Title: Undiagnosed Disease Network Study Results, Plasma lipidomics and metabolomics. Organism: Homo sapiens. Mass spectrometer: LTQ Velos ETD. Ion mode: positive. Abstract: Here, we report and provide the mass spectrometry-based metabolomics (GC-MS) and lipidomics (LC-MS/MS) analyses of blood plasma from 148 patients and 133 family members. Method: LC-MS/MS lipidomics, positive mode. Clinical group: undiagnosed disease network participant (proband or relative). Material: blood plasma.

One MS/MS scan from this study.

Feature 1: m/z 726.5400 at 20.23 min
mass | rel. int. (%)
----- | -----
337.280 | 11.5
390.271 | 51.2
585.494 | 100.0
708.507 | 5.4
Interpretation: Ion formula probably C41H77NO7P+.
